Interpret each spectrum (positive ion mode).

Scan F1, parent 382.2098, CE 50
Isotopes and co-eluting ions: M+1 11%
  (70.0652,20%) C4H8N+
  (76.0602,17%)
  (110.0710,100%) C5H8N3+
  (143.9148,17%)
  (251.9253,17%)
  (253.1540,18%) C13H21N2O3+ (loss of C4H12KNO)
  (260.8405,16%)
Annotation?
Tentatively Leu-Ile-Val, CCC(C)C(NC(=O)C(N)CC(C)C)C(=O)NC(C(=O)O)C(C)C or a related isomer (C17H33N3O4, [M+K]+). Another ion of the same compound would help confirm this. It comes off at 1.1 min.

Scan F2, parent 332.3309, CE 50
  (56.0495,4%)
  (58.0650,40%) C3H8N+
  (60.0445,5%)
  (69.0697,3%)
  (72.0807,5%) C4H10N+
  (74.0599,10%)
  (86.0963,41%) C5H12N+
  (91.0541,100%) C7H7+
  (101.0712,4%)
  (142.1232,3%)
  (173.1281,15%)
  (187.1437,16%)
  (240.2688,24%) C16H34N+ (loss of C7H8)
  (332.3311,34%) C23H42N+ (precursor)
Which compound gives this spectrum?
Likely Benzyl-dimethyl-tetradecylammonium, CCCCCCCCCCCCCC[N+](C)(C)Cc1ccccc1 or a close isomer (C23H42N, [M]+). The spectrum may be mixed. It comes off at 1.1 min.
Chance of each structure for C23H42N [M]+: Benzyl-dimethyl-tetradecylammonium, CCCCCCCCCCCCCC[N+](C)(C)Cc1ccccc1, p=89%; something else, p=11%

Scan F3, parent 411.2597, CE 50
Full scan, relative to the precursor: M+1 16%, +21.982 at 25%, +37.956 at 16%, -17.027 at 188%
  (70.0651,100%) C4H8N+
  (72.0809,30%) C4H10N+
  (116.0709,16%) C5H10NO2+
  (213.1230,42%) C10H17N2O3+ (loss of C10H18N2O2)
  (303.9001,6%)
Best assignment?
Tentatively CC(C)C(N)C(=O)NC(C(=O)N1CCCC1C(=O)N1CCCC1C(=O)O)C(C)C or a related isomer (C20H34N4O5, [M+H]+). It comes off at 1.1 min.
Chance of each structure for C20H34N4O5 [M+H]+: CC(C)C(N)C(=O)NC(C(=O)N1CCCC1C(=O)N1CCCC1C(=O)O)C(C)C, p=48%; something else, p=52%

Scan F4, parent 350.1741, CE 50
  (56.0495,16%) C3H6N+
  (72.0806,93%) C4H10N+
  (74.0602,40%) C3H8NO+
  (84.0437,14%) C4H6NO+
  (101.0711,29%) C4H9N2O+
  (120.0809,66%) C8H10N+
  (128.1070,32%) C7H14NO+
  (138.0522,37%)
  (140.0683,16%)
  (154.0839,19%)
  (173.1285,100%) C8H17N2O2+ (loss of C6H11NO3S)
  (237.1210,87%)
  (251.1365,37%)
  (253.1529,34%)
What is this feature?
C14H28N3O5S+; most likely C14H27N3O5S as [M+H]+. No structure assigned. This scan alone may not settle the call. The spectrum may be mixed. It comes off at 1.1 min.
Chance of each structure for C14H27N3O5S [M+H]+: Thr-Val-Met, CSCCC(NC(=O)C(NC(=O)C(N)C(C)O)C(C)C)C(=O)O, p=43%; something else, p=57%

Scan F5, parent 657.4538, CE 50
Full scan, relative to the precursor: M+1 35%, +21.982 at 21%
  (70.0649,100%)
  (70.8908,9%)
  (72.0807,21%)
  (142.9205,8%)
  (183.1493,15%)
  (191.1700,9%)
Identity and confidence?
By mass alone: 72.0807 C4H10N+, 70.0649 C4H8N+. It comes off at 1.1 min.

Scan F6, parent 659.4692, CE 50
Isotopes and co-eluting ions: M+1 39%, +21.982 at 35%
  (70.0650,26%) C4H8N+
  (72.0807,60%) C4H10N+
  (86.0963,100%) C5H12N+
  (199.1469,12%)
  (199.1805,15%) C11H23N2O+
  (651.1834,12%)
Best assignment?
Best ion formula, uncertain: C32H63N6O8+. It comes off at 1.1 min.
Chance of each structure for C16H31N3O4 [2M+H]+: Val-Leu-Val, CC(C)CC(NC(=O)C(N)C(C)C)C(=O)NC(C(=O)O)C(C)C, p=18%; Val-Val-Ile, CCC(C)C(NC(=O)C(NC(=O)C(N)C(C)C)C(C)C)C(=O)O, p=8%; Val-Ile-Val, CCC(C)C(NC(=O)C(N)C(C)C)C(=O)NC(C(=O)O)C(C)C, p=5%; Val-Val-Leu, CC(C)CC(NC(=O)C(NC(=O)C(N)C(C)C)C(C)C)C(=O)O, p=4%; something else, p=65%

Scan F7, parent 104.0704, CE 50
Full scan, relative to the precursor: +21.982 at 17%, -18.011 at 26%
  (56.0494,100%) C3H6N+ (loss of CH4O2)
  (58.0650,8%) C3H8N+ (loss of CH2O2)
  (61.0105,81%)
  (104.0707,7%) C4H10NO2+ (precursor)
What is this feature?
C4H10NO2+; most likely C4H9NO2 as [M+H]+. No structure assigned. It comes off at 1.1 min.
Chance of each structure for C4H9NO2 [M+H]+: (3-aminooxetan-3-yl)methanol, NC1(CO)COC1, p=11%; something else, p=89%

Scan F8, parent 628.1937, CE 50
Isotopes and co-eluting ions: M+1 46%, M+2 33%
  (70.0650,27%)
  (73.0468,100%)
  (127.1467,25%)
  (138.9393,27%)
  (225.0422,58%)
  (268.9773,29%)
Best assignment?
Likely siloxane background ion. This scan alone may not settle the call. It comes off at 1.1 min.

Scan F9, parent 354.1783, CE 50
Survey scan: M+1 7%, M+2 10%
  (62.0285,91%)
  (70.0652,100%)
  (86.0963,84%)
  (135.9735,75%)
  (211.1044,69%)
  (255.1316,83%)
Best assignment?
Ion formula C15H29KN3O4+; adduct and structure open. Another ion of the same compound would help confirm this. It comes off at 1.1 min.

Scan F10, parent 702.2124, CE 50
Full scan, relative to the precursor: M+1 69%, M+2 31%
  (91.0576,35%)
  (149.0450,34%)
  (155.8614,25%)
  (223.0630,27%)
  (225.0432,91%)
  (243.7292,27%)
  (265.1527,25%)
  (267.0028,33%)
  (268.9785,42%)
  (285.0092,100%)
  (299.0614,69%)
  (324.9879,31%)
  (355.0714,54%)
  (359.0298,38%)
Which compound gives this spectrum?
Likely siloxane background ion. It comes off at 1.1 min.

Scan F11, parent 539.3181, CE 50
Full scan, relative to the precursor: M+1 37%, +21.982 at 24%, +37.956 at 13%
  (70.0650,100%) C4H8N+
  (72.0808,5%) C4H10N+
  (86.0967,3%)
  (127.0865,34%) C6H11N2O+
  (155.0818,22%) C7H11N2O2+
  (183.1496,8%) C10H19N2O+
  (215.1390,7%) C10H19N2O3+
  (226.0090,3%)
  (272.1603,4%)
  (301.2778,4%)
  (522.1095,4%)
Best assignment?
Tentatively CCC(C)C(NC(=O)C1CCCN1C(=O)CN)C(=O)NCC(=O)N1CCCC1C(=O)NC(C(=O)O)C(C)C or a related isomer (C25H42N6O7, [M+H]+). It comes off at 1.1 min.
Chance of each structure for C25H42N6O7 [M+H]+: CCC(C)C(NC(=O)C1CCCN1C(=O)CN)C(=O)NCC(=O)N1CCCC1C(=O)NC(C(=O)O)C(C)C, p=18%; CC(C)CC(NC(=O)C1CCCN1C(=O)CN)C(=O)NCC(=O)N1CCCC1C(=O)NC(C(=O)O)C(C)C (in silico), p=5%; something else, p=77%

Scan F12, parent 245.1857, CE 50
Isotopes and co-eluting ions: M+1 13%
  (69.0698,6%) C5H9+ (loss of C7H16N2O3)
  (70.0654,2%)
  (86.0963,100%) C5H12N+ (loss of C7H13NO3)
  (120.0804,1%)
  (125.0708,2%)
  (132.1021,2%)
  (181.0967,3%)
Identity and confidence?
Tentatively H-Leu-Ile-OH, CCC(C)C(NC(=O)C(N)CC(C)C)C(=O)O or a related isomer (C12H24N2O3, [M+H]+). It comes off at 1.1 min.

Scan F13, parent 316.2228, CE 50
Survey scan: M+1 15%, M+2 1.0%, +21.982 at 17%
  (55.0541,9%) C4H7+
  (70.0650,2%)
  (72.0807,100%) C4H10N+
  (86.0964,7%) C5H12N+
  (146.0596,2%)
  (171.1489,15%) C9H19N2O+ (loss of C6H11NO3)
  (199.1435,2%)
  (217.1551,2%)
Identity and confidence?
Likely CC(C)C(N)C(=O)NC(C(=O)NC(C(=O)O)C(C)C)C(C)C or a close isomer (C15H29N3O4, [M+H]+). It comes off at 1.1 min.
Chance of each structure for C15H29N3O4 [M+H]+: CC(C)C(N)C(=O)NC(C(=O)NC(C(=O)O)C(C)C)C(C)C, p=77%; something else, p=23%

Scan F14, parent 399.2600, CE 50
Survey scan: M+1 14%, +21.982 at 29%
  (70.0650,100%) C4H8N+
  (72.0809,12%) C4H10N+
  (84.0809,7%) C5H10N+
  (86.0966,7%) C5H12N+
  (199.7742,6%)
  (229.1555,17%) C11H21N2O3+ (loss of C8H14N2O2)
  (271.1919,6%) C16H23N4+ (loss of C3H12O5)
Which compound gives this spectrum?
Tentatively CCC(C)C(NC(=O)C1CCCN1C(=O)C(NC(=O)C(C)N)C(C)C)C(=O)O or a related isomer (C19H34N4O5, [M+H]+). It comes off at 1.1 min.
Chance of each structure for C19H34N4O5 [M+H]+: CCC(C)C(NC(=O)C1CCCN1C(=O)C(NC(=O)C(C)N)C(C)C)C(=O)O, p=19%; CC(C)CC(NC(=O)C1CCCN1C(=O)C(NC(=O)C(C)N)C(C)C)C(=O)O (in silico), p=3%; something else, p=78%

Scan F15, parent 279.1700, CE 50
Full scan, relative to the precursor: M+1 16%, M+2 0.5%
  (70.0650,2%)
  (86.0963,33%) C5H12N+ (loss of C10H11NO3)
  (93.0697,2%)
  (103.0542,8%) C8H7+ (loss of C7H16N2O3)
  (120.0807,100%) C8H10N+ (loss of C7H13NO3)
  (132.1020,1%)
  (166.0862,1%)
Identity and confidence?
Tentatively H-Phe-Leu-OH, CC(C)CC(NC(=O)C(N)Cc1ccccc1)C(=O)O or a related isomer (C15H22N2O3, [M+H]+). It comes off at 1.1 min.

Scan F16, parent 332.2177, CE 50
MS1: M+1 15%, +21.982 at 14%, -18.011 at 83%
  (56.0494,2%)
  (58.0651,41%) C3H8N+
  (60.0444,3%)
  (69.0698,3%)
  (72.0805,3%)
  (74.0599,7%) C3H8NO+
  (84.0446,2%)
  (86.0963,26%) C5H12N+
  (91.0541,100%) C7H7+
  (101.0707,3%)
  (142.1227,2%)
  (173.1279,8%) C8H17N2O2+ (loss of C7H13NO3)
  (187.1438,10%) C9H19N2O2+ (loss of C6H11NO3)
  (240.2686,26%)
Best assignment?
C15H30N3O5+; most likely C15H29N3O5 as [M+H]+. No structure assigned. Class: Carboxylic acids and derivatives. This scan alone may not settle the call. It comes off at 1.1 min.

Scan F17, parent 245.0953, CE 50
  (69.0697,5%) C5H9+ (loss of C5H8N2O3S)
  (70.0651,2%)
  (86.0963,100%) C5H12N+ (loss of C5H5NO3S)
  (120.0805,2%)
  (125.0707,2%)
  (132.1017,2%)
  (181.0970,5%) C9H13N2O2+ (loss of CH4OS)
Annotation?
C10H17N2O3S+; most likely C10H16N2O3S as [M+H]+. No structure assigned. The spectrum may be mixed. It comes off at 1.1 min.
Chance of each structure for C10H16N2O3S [M+H]+: Cyclo(L-Pro-OMet), C[S+]([O-])CCC1NC(=O)C2CCCN2C1=O, p=15%; something else, p=85%

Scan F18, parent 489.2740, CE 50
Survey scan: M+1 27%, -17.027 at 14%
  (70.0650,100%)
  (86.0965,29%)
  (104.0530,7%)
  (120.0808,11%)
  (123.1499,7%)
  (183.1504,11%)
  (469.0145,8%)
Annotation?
By mass alone: 120.0808 C8H10N+, 86.0965 C5H12N+, 70.0650 C4H8N+. Tentative formulas, best first: C31H38FN2S+ 0.37; C30H37N2O4+ 0.33. It comes off at 1.1 min.

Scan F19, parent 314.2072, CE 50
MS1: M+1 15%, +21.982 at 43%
  (55.0543,1%)
  (70.0650,100%) C4H8N+
  (72.0807,12%) C4H10N+
  (86.0963,1%)
  (100.0761,1%)
  (116.0702,1%)
  (120.0813,2%)
  (121.0843,2%)
  (169.1335,19%) C9H17N2O+ (loss of C6H11NO3)
  (197.1287,3%)
  (217.1556,2%)
  (268.2368,1%)
Which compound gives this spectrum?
Tentatively Pro-Val-Val, CC(C)C(NC(=O)C(NC(=O)C1CCCN1)C(C)C)C(=O)O or a related isomer (C15H27N3O4, [M+H]+). It comes off at 1.1 min.
Chance of each structure for C15H27N3O4 [M+H]+: Pro-Val-Val, CC(C)C(NC(=O)C(NC(=O)C1CCCN1)C(C)C)C(=O)O, p=67%; something else, p=33%

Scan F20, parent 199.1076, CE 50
  (55.0541,13%) C4H7+ (loss of C5H8N2O3)
  (69.0698,13%) C5H9+ (loss of C4H6N2O3)
  (70.0651,57%) C4H8N+ (loss of C5H7NO3)
  (72.0807,100%) C4H10N+ (loss of C5H5NO3)
  (86.0964,94%) C5H12N+ (loss of C4H3NO3)
  (97.0758,9%) C5H9N2+ (loss of C4H6O3)
  (121.0762,8%) C7H9N2+ (loss of C2H6O3)
  (125.0707,14%) C6H9N2O+ (loss of C3H6O2)
  (135.0915,7%) C8H11N2+ (loss of CH2O2 + H2O)
  (153.1024,20%) C8H13N2O+ (loss of CH2O2)
  (153.1382,9%)
  (163.0871,8%) C9H11N2O+ (loss of 2 H2O)
  (181.0970,12%) C9H13N2O2+ (loss of H2O)
  (199.1084,8%) C9H15N2O3+ (precursor)
Which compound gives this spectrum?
C9H15N2O3+; most likely C9H14N2O3 as [M+H]+. No structure assigned. The spectrum may be mixed. It comes off at 1.1 min.

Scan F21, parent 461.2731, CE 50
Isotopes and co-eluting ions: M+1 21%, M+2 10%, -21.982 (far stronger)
  (70.0650,90%) C4H8N+
  (86.0963,10%) C5H12N+
  (122.0351,9%) C5H4N3O+
  (138.0522,30%) C5H9NNaO2+
  (235.1063,11%)
  (251.1365,35%) C11H20N2NaO3+
  (348.1887,98%) C16H27N3NaO4+ (loss of C6H11NO)
  (353.9033,9%)
  (461.2733,100%) C22H38N4NaO5+ (precursor)
Annotation?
C22H38N4NaO5+; most likely C22H38N4O5 as [M+Na]+. No structure assigned. It comes off at 1.1 min.
Chance of each structure for C22H38N4O5 [M+Na]+: CC(C)CC(N)C(=O)N1CCCC1C(=O)N1CCCC1C(=O)NC(CC(C)C)C(=O)O, p=5%; CCC(C)C(N)C(=O)N1CCCC1C(=O)N1CCCC1C(=O)NC(C(=O)O)C(C)CC (in silico), p=4%; CCC(C)C(N)C(=O)N1CCCC1C(=O)N1CCCC1C(=O)NC(CC(C)C)C(=O)O (in silico), p=4%; something else, p=87%

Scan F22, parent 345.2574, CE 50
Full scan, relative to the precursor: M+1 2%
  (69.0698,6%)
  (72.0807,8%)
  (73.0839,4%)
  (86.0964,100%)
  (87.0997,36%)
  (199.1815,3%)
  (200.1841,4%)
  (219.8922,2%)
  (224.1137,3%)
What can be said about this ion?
Tentatively Leu-Ile-Val, CCC(C)C(NC(=O)C(N)CC(C)C)C(=O)NC(C(=O)O)C(C)C or a related isomer (C17H33N3O4, [M+H]+). The selected precursor is its M+1 isotope peak. It comes off at 1.1 min.

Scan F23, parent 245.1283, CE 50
  (69.0698,7%) C5H9+ (loss of C9H8N2O2)
  (70.0650,3%)
  (86.0963,100%) C5H12N+ (loss of C9H5NO2)
  (120.0803,2%)
  (125.0710,2%)
  (132.1021,3%)
  (154.0739,1%)
  (181.0970,4%) C9H13N2O2+ (loss of C5H4)
Which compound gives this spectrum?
Tentatively cyclo(L-Phe-D-Pro), O=C1NC(Cc2ccccc2)C(=O)N2CCCC12 or a related isomer (C14H16N2O2, [M+H]+). The spectrum may be mixed. It comes off at 1.1 min.
Chance of each structure for C14H16N2O2 [M+H]+: cyclo(L-Phe-D-Pro), O=C1NC(Cc2ccccc2)C(=O)N2CCCC12, p=44%; something else, p=56%

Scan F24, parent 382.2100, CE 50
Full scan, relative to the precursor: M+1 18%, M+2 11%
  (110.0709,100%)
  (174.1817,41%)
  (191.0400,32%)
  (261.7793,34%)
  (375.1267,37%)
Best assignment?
Ion formula C17H33KN3O4+; adduct and structure open. Another ion of the same compound would help confirm this. Much of the strong signal is not assigned to this ion. It comes off at 1.2 min.

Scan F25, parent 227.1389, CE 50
  (68.0494,13%) C4H6N+ (loss of C7H13NO3)
  (69.0698,10%) C5H9+ (loss of C6H10N2O3)
  (70.0651,21%) C4H8N+ (loss of C7H11NO3)
  (82.0654,7%) C5H8N+ (loss of C6H11NO3)
  (86.0601,6%) C4H8NO+ (loss of C7H11NO2)
  (86.0963,100%) C5H12N+ (loss of C6H7NO3)
  (113.0712,5%) C5H9N2O+ (loss of C6H10O2)
  (114.0547,4%)
  (124.1118,4%)
  (125.0709,9%) C6H9N2O+ (loss of C5H10O2)
  (153.1389,7%) C9H17N2+ (loss of C2H2O3)
  (181.1342,10%) C10H17N2O+ (loss of CH2O2)
  (199.0866,3%)
  (227.1397,5%) C11H19N2O3+ (precursor)
Best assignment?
C11H19N2O3+; most likely C11H18N2O3 as [M+H]+. No structure assigned. Class: Carboxylic acids and derivatives. The spectrum may be mixed. It comes off at 1.2 min.
Chance of each structure for C11H18N2O3 [M+H]+: CCC(C)C1NC(=O)C2C(O)CCN2C1=O, p=8%; CCC(C)C1NC(=O)C2CCC(O)N2C1=O, p=5%; cyclo(2-Hydroxy-Pro-Leu), CC(C)CC1NC(=O)C2(O)CCCN2C1=O, p=4%; Staphyloamide A, CCC(C)C1NC(=O)C2(O)CCCN2C1=O, p=4%; CC(C)CC1NC(=O)C2C(O)CCN2C1=O, p=3%; something else, p=76%

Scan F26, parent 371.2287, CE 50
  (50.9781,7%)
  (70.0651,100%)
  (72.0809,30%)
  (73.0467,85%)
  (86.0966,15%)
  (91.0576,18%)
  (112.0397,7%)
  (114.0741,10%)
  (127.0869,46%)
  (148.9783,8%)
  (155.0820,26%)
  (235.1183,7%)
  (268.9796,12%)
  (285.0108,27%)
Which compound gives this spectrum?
Likely metal adduct ion. The spectrum may be mixed. It comes off at 1.2 min.

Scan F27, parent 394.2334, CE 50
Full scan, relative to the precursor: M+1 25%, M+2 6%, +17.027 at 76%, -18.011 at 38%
  (70.0651,10%) C4H8N+
  (72.0807,93%) C4H10N+
  (81.9193,11%)
  (86.0964,44%) C5H12N+
  (91.0542,16%) C7H7+
  (119.0490,14%) C8H7O+
  (130.9087,9%)
  (136.0756,100%) C8H10NO+
  (185.1636,15%)
  (235.1451,20%)
  (253.3183,9%)
  (298.8645,9%)
  (337.3804,10%)
  (348.2580,9%)
Best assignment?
Tentatively Tyr-Val-Leu, CC(C)CC(NC(=O)C(NC(=O)C(N)Cc1ccc(O)cc1)C(C)C)C(=O)O or a related isomer (C20H31N3O5, [M+H]+). It comes off at 1.2 min.
Chance of each structure for C20H31N3O5 [M+H]+: Tyr-Val-Leu, CC(C)CC(NC(=O)C(NC(=O)C(N)Cc1ccc(O)cc1)C(C)C)C(=O)O, p=25%; Tyr-Val-Ile, CCC(C)C(NC(=O)C(NC(=O)C(N)Cc1ccc(O)cc1)C(C)C)C(=O)O, p=7%; something else, p=68%

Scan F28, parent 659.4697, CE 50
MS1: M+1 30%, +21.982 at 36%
  (70.0651,29%) C4H8N+
  (72.0808,73%) C4H10N+
  (86.0962,100%) C5H12N+
  (160.0060,18%)
  (171.1487,19%) C9H19N2O+
  (174.0498,18%)
  (199.1800,30%) C11H23N2O+
  (201.0187,21%)
  (358.8861,17%)
  (482.3906,18%) C22H52N5O6+ (loss of C10H11NO2)
  (559.8616,20%)
  (623.4521,18%)
What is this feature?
Best ion formula, uncertain: C32H63N6O8+. It comes off at 1.2 min.
Chance of each structure for C16H31N3O4 [2M+H]+: Val-Leu-Val, CC(C)CC(NC(=O)C(N)C(C)C)C(=O)NC(C(=O)O)C(C)C, p=18%; Val-Val-Ile, CCC(C)C(NC(=O)C(NC(=O)C(N)C(C)C)C(C)C)C(=O)O, p=8%; Val-Ile-Val, CCC(C)C(NC(=O)C(N)C(C)C)C(=O)NC(C(=O)O)C(C)C, p=5%; Val-Val-Leu, CC(C)CC(NC(=O)C(NC(=O)C(N)C(C)C)C(C)C)C(=O)O, p=4%; something else, p=65%

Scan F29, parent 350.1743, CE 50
  (71.9514,16%)
  (72.0805,66%) C4H10N+
  (74.0600,39%) C3H8NO+
  (120.0807,44%) C8H10N+
  (138.0526,39%)
  (154.0831,30%) C3H12N3O4+ (loss of C11H16OS)
  (173.1288,63%) C8H17N2O2+ (loss of C6H11NO3S)
  (237.1206,100%)
  (251.1371,35%)
  (253.1531,50%)
Identity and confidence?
C14H28N3O5S+; most likely C14H27N3O5S as [M+H]+. No structure assigned. This scan alone may not settle the call. The spectrum may be mixed. It comes off at 1.2 min.
Chance of each structure for C14H27N3O5S [M+H]+: Thr-Val-Met, CSCCC(NC(=O)C(NC(=O)C(N)C(C)O)C(C)C)C(=O)O, p=43%; something else, p=57%

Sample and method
Mass spectrometer: Thermo Orbitrap Exploris 240
Run type: pooled QC
Sample: material: Bacterial cells
Title: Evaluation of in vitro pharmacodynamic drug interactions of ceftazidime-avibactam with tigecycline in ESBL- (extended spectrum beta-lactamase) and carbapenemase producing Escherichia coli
